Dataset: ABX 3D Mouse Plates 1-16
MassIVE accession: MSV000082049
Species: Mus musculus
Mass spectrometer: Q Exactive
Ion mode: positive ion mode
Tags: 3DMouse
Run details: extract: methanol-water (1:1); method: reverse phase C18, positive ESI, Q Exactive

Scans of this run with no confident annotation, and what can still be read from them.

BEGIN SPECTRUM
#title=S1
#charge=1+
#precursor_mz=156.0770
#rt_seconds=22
(56.9654,6) (72.9375,9) (90.9480,4) (95.0605,5)(C5H7N2+) (110.0715,100)(C5H8N3+ histidine immonium) (113.9641,5) (128.9637,5) (128.9864,4) (130.9823,6) (131.9749,3)
(132.9590,6) (146.9970,4) (156.0768,15)(C6H10N3O2+ (precursor))
END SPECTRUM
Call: Likely histidine, NC(Cc1c[nH]cn1)C(=O)O (C6H9N3O2, [M+H]+). Estimated probability 0.89.
Candidates for C6H9N3O2 [M+H]+, with the chance of each: histidine, NC(Cc1c[nH]cn1)C(=O)O (0.89); not listed (0.11)

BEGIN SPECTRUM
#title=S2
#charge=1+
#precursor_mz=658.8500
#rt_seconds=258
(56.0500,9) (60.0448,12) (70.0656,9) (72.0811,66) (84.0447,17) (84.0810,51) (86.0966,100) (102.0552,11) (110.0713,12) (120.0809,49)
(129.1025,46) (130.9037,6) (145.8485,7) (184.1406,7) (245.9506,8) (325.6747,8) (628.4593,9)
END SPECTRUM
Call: Small ions: 129.1025 C6H13N2O+, 120.0809 C8H10N+, 110.0713 C5H8N3+, 102.0552 C4H8NO2+, 86.0966 C5H12N+, 84.0810 C5H10N+, 84.0447 C4H6NO+, 72.0811 C4H10N+, 70.0656 C4H8N+, 60.0448 C2H6NO+, 56.0500 C3H6N+. Possible markers: 120.0809 (phenylalanine immonium), 86.0966 (leucine or isoleucine immonium), 84.0810 (lysine or pipecolate immonium).

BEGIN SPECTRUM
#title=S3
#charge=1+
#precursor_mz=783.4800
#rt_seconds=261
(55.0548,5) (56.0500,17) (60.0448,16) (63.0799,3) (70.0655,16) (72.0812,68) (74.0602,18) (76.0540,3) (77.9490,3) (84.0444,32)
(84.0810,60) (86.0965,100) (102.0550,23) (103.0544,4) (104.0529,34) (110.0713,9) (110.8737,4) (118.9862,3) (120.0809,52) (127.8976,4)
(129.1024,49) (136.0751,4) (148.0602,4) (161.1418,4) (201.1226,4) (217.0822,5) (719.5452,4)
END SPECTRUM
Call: Small ions: 129.1024 C6H13N2O+, 120.0809 C8H10N+, 110.0713 C5H8N3+, 102.0550 C4H8NO2+, 86.0965 C5H12N+, 84.0810 C5H10N+, 84.0444 C4H6NO+, 74.0602 C3H8NO+, 72.0812 C4H10N+, 70.0655 C4H8N+, 60.0448 C2H6NO+, 56.0500 C3H6N+, 55.0548 C4H7+. Possible markers: 120.0809 (phenylalanine immonium), 86.0965 (leucine or isoleucine immonium), 84.0810 (lysine or pipecolate immonium).

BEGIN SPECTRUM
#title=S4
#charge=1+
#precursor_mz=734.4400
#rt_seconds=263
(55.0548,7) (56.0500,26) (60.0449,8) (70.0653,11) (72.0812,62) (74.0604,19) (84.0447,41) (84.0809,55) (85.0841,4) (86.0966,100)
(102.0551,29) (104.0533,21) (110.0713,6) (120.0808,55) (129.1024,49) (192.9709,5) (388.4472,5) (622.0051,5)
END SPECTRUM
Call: Small ions: 129.1024 C6H13N2O+, 120.0808 C8H10N+, 110.0713 C5H8N3+, 102.0551 C4H8NO2+, 86.0966 C5H12N+, 84.0809 C5H10N+, 84.0447 C4H6NO+, 74.0604 C3H8NO+, 72.0812 C4H10N+, 70.0653 C4H8N+, 60.0449 C2H6NO+, 56.0500 C3H6N+, 55.0548 C4H7+. Possible markers: 120.0808 (phenylalanine immonium), 86.0966 (leucine or isoleucine immonium), 84.0809 (lysine or pipecolate immonium).

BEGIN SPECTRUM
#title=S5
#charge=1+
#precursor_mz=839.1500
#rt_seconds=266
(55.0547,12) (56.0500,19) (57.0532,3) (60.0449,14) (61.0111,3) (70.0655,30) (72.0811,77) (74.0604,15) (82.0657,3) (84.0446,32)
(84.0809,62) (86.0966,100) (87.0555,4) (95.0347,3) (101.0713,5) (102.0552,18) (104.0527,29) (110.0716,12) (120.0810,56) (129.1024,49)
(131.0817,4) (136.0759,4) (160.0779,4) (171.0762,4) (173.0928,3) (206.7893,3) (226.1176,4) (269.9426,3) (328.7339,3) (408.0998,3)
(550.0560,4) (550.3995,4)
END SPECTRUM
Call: Small ions: 129.1024 C6H13N2O+, 120.0810 C8H10N+, 110.0716 C5H8N3+, 102.0552 C4H8NO2+, 86.0966 C5H12N+, 84.0809 C5H10N+, 84.0446 C4H6NO+, 74.0604 C3H8NO+, 72.0811 C4H10N+, 70.0655 C4H8N+, 60.0449 C2H6NO+, 56.0500 C3H6N+, 55.0547 C4H7+. Possible markers: 120.0810 (phenylalanine immonium), 86.0966 (leucine or isoleucine immonium), 84.0809 (lysine or pipecolate immonium).

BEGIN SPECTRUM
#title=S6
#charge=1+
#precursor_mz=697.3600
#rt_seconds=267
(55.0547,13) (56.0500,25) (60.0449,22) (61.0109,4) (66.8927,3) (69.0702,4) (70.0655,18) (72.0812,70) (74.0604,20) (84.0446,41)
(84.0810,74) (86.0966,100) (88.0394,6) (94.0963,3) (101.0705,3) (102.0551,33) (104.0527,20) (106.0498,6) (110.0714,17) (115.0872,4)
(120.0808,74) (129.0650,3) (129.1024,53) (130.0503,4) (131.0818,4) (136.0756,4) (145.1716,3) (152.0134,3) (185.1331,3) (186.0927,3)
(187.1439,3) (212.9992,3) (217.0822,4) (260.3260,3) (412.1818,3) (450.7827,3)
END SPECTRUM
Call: Small ions: 129.1024 C6H13N2O+, 120.0808 C8H10N+, 110.0714 C5H8N3+, 106.0498 C3H8NO3+, 102.0551 C4H8NO2+, 88.0394 C3H6NO2+, 86.0966 C5H12N+, 84.0810 C5H10N+, 84.0446 C4H6NO+, 74.0604 C3H8NO+, 72.0812 C4H10N+, 70.0655 C4H8N+, 60.0449 C2H6NO+, 56.0500 C3H6N+, 55.0547 C4H7+. Possible markers: 120.0808 (phenylalanine immonium), 110.0714 (histidine immonium), 86.0966 (leucine or isoleucine immonium).

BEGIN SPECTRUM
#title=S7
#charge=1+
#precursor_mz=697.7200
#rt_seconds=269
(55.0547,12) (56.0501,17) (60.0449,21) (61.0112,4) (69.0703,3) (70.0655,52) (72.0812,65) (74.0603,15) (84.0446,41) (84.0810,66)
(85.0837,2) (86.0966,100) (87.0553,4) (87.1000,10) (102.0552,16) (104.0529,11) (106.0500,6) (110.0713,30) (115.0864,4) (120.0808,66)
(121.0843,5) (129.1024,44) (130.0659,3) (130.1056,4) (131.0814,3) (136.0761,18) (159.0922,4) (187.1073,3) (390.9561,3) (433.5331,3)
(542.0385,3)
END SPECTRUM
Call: Candidate ion formulas, none certain: C44H93N2O3+, score 0.26. Small ions: 136.0761 C8H10NO+, 129.1024 C6H13N2O+, 120.0808 C8H10N+, 110.0713 C5H8N3+, 106.0500 C3H8NO3+, 102.0552 C4H8NO2+, 86.0966 C5H12N+, 84.0810 C5H10N+, 84.0446 C4H6NO+, 74.0603 C3H8NO+, 72.0812 C4H10N+, 70.0655 C4H8N+, 60.0449 C2H6NO+, 55.0547 C4H7+. Possible markers: 136.0761 (tyrosine immonium), 120.0808 (phenylalanine immonium), 110.0713 (histidine immonium).

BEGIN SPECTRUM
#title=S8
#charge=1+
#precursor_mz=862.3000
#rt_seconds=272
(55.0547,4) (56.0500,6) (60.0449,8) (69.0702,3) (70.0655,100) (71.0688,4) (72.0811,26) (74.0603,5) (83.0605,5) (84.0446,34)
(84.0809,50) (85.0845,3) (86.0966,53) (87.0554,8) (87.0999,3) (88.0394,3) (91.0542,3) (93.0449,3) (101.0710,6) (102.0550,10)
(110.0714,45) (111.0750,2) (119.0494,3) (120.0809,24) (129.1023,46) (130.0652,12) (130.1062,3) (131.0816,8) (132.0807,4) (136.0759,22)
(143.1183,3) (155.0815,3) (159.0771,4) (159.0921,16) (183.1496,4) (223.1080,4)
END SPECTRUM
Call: Small ions: 159.0921 C10H11N2+, 136.0759 C8H10NO+, 131.0816 C5H11N2O2+, 130.0652 C9H8N+, 129.1023 C6H13N2O+, 120.0809 C8H10N+, 110.0714 C5H8N3+, 102.0550 C4H8NO2+, 101.0710 C4H9N2O+, 87.0554 C3H7N2O+, 86.0966 C5H12N+, 84.0809 C5H10N+, 84.0446 C4H6NO+, 83.0605 C4H7N2+, 72.0811 C4H10N+, 70.0655 C4H8N+, 60.0449 C2H6NO+, 56.0500 C3H6N+. Possible markers: 159.0921 (tryptophan immonium), 136.0759 (tyrosine immonium), 120.0809 (phenylalanine immonium).

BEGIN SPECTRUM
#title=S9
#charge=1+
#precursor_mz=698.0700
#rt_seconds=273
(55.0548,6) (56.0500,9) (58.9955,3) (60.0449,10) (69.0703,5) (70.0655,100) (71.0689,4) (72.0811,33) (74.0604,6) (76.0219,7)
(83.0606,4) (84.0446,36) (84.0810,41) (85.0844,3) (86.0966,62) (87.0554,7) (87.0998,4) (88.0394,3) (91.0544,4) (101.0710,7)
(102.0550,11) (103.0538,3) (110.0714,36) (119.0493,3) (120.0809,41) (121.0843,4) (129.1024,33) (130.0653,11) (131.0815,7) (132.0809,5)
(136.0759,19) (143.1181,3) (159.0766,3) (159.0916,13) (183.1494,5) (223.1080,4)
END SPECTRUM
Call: Small ions: 159.0916 C10H11N2+, 136.0759 C8H10NO+, 131.0815 C5H11N2O2+, 130.0653 C9H8N+, 129.1024 C6H13N2O+, 120.0809 C8H10N+, 110.0714 C5H8N3+, 102.0550 C4H8NO2+, 101.0710 C4H9N2O+, 87.0554 C3H7N2O+, 86.0966 C5H12N+, 84.0810 C5H10N+, 84.0446 C4H6NO+, 74.0604 C3H8NO+, 72.0811 C4H10N+, 70.0655 C4H8N+, 60.0449 C2H6NO+, 56.0500 C3H6N+, 55.0548 C4H7+. Possible markers: 136.0759 (tyrosine immonium), 120.0809 (phenylalanine immonium), 110.0714 (histidine immonium).

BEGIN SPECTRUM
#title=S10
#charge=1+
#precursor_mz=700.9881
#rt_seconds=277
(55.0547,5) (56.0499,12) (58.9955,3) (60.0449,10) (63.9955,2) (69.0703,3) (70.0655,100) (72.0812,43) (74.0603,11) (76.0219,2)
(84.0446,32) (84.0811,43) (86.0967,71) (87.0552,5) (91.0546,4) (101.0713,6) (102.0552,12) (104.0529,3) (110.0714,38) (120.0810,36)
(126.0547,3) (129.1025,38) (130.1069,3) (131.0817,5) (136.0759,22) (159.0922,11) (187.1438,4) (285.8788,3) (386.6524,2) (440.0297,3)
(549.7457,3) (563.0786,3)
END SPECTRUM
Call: Small ions: 159.0922 C10H11N2+, 136.0759 C8H10NO+, 129.1025 C6H13N2O+, 120.0810 C8H10N+, 110.0714 C5H8N3+, 102.0552 C4H8NO2+, 101.0713 C4H9N2O+, 86.0967 C5H12N+, 84.0811 C5H10N+, 84.0446 C4H6NO+, 74.0603 C3H8NO+, 72.0812 C4H10N+, 70.0655 C4H8N+, 60.0449 C2H6NO+, 56.0499 C3H6N+, 55.0547 C4H7+. Possible markers: 136.0759 (tyrosine immonium), 120.0810 (phenylalanine immonium), 110.0714 (histidine immonium).

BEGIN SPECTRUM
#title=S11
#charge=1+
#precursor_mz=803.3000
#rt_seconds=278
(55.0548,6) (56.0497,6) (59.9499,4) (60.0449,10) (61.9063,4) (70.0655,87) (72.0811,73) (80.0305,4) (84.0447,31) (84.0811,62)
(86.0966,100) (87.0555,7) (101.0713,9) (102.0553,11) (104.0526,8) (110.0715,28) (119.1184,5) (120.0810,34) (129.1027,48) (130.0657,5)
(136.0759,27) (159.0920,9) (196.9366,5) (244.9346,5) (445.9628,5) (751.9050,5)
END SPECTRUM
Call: Small ions: 159.0920 C10H11N2+, 136.0759 C8H10NO+, 130.0657 C9H8N+, 129.1027 C6H13N2O+, 120.0810 C8H10N+, 110.0715 C5H8N3+, 102.0553 C4H8NO2+, 101.0713 C4H9N2O+, 87.0555 C3H7N2O+, 86.0966 C5H12N+, 84.0811 C5H10N+, 84.0447 C4H6NO+, 72.0811 C4H10N+, 70.0655 C4H8N+, 60.0449 C2H6NO+, 56.0497 C3H6N+, 55.0548 C4H7+. Possible markers: 136.0759 (tyrosine immonium), 120.0810 (phenylalanine immonium), 110.0715 (histidine immonium).

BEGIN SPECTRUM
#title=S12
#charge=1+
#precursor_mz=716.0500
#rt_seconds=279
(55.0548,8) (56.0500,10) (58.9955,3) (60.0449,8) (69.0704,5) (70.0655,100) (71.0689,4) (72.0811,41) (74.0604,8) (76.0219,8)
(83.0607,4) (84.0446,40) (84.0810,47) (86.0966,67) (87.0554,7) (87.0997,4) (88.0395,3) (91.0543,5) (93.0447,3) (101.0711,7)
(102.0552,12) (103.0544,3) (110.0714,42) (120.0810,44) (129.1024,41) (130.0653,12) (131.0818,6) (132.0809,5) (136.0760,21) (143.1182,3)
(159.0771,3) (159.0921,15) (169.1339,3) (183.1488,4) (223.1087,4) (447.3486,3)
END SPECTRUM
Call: Small ions: 159.0921 C10H11N2+, 136.0760 C8H10NO+, 131.0818 C5H11N2O2+, 130.0653 C9H8N+, 129.1024 C6H13N2O+, 120.0810 C8H10N+, 110.0714 C5H8N3+, 102.0552 C4H8NO2+, 101.0711 C4H9N2O+, 87.0554 C3H7N2O+, 86.0966 C5H12N+, 84.0810 C5H10N+, 84.0446 C4H6NO+, 74.0604 C3H8NO+, 72.0811 C4H10N+, 70.0655 C4H8N+, 69.0704 C5H9+, 60.0449 C2H6NO+, 56.0500 C3H6N+, 55.0548 C4H7+. Possible markers: 136.0760 (tyrosine immonium), 120.0810 (phenylalanine immonium), 110.0714 (histidine immonium).

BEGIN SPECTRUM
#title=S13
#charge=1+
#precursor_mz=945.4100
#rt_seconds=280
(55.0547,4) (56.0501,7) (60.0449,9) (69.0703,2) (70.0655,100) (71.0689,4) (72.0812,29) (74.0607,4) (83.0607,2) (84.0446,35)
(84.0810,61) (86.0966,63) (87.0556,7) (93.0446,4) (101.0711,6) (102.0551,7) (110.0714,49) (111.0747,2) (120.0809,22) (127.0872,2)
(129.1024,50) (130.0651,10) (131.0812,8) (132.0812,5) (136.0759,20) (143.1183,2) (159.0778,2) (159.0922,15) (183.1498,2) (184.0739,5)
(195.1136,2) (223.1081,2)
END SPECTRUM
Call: Small ions: 159.0922 C10H11N2+, 136.0759 C8H10NO+, 130.0651 C9H8N+, 129.1024 C6H13N2O+, 120.0809 C8H10N+, 110.0714 C5H8N3+, 102.0551 C4H8NO2+, 101.0711 C4H9N2O+, 87.0556 C3H7N2O+, 86.0966 C5H12N+, 84.0810 C5H10N+, 84.0446 C4H6NO+, 72.0812 C4H10N+, 70.0655 C4H8N+, 60.0449 C2H6NO+. Possible markers: 159.0922 (tryptophan immonium), 136.0759 (tyrosine immonium), 120.0809 (phenylalanine immonium).

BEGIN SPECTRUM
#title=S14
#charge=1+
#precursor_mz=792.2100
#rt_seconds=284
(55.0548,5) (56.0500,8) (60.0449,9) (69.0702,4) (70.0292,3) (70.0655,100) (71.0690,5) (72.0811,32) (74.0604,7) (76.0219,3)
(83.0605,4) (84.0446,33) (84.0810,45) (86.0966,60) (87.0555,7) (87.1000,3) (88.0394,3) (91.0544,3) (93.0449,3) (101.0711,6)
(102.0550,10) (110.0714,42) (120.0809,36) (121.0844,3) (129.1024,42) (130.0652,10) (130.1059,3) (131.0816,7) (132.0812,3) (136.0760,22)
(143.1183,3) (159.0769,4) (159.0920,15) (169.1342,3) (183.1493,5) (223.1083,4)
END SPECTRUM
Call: Small ions: 159.0920 C10H11N2+, 136.0760 C8H10NO+, 131.0816 C5H11N2O2+, 130.0652 C9H8N+, 129.1024 C6H13N2O+, 120.0809 C8H10N+, 110.0714 C5H8N3+, 102.0550 C4H8NO2+, 101.0711 C4H9N2O+, 87.0555 C3H7N2O+, 86.0966 C5H12N+, 84.0810 C5H10N+, 84.0446 C4H6NO+, 74.0604 C3H8NO+, 72.0811 C4H10N+, 70.0655 C4H8N+, 60.0449 C2H6NO+, 56.0500 C3H6N+. Possible markers: 159.0920 (tryptophan immonium), 136.0760 (tyrosine immonium), 120.0809 (phenylalanine immonium).

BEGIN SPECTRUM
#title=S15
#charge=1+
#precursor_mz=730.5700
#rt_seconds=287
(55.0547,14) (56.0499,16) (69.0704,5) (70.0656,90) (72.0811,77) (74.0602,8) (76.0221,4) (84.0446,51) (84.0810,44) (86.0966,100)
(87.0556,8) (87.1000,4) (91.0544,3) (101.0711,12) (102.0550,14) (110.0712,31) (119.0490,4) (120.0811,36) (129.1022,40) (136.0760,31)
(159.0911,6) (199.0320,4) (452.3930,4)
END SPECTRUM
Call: Candidate ion formulas, none certain: C38H76N5O8+, score 0.08. Small ions: 136.0760 C8H10NO+, 129.1022 C6H13N2O+, 120.0811 C8H10N+, 110.0712 C5H8N3+, 102.0550 C4H8NO2+, 101.0711 C4H9N2O+, 87.0556 C3H7N2O+, 86.0966 C5H12N+, 84.0810 C5H10N+, 84.0446 C4H6NO+, 74.0602 C3H8NO+, 72.0811 C4H10N+, 70.0656 C4H8N+, 56.0499 C3H6N+, 55.0547 C4H7+. Possible markers: 136.0760 (tyrosine immonium), 120.0811 (phenylalanine immonium), 110.0712 (histidine immonium).

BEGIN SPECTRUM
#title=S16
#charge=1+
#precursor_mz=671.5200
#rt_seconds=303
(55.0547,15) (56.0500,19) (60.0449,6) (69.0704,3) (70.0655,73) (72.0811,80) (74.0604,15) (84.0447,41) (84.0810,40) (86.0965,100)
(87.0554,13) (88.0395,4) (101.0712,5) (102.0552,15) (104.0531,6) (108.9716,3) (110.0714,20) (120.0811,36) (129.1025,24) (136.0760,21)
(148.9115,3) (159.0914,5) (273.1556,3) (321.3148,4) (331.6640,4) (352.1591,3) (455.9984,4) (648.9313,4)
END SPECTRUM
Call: Small ions: 136.0760 C8H10NO+, 129.1025 C6H13N2O+, 120.0811 C8H10N+, 110.0714 C5H8N3+, 102.0552 C4H8NO2+, 87.0554 C3H7N2O+, 86.0965 C5H12N+, 84.0810 C5H10N+, 84.0447 C4H6NO+, 74.0604 C3H8NO+, 72.0811 C4H10N+, 70.0655 C4H8N+, 60.0449 C2H6NO+, 56.0500 C3H6N+, 55.0547 C4H7+. Possible markers: 136.0760 (tyrosine immonium), 120.0811 (phenylalanine immonium), 110.0714 (histidine immonium).
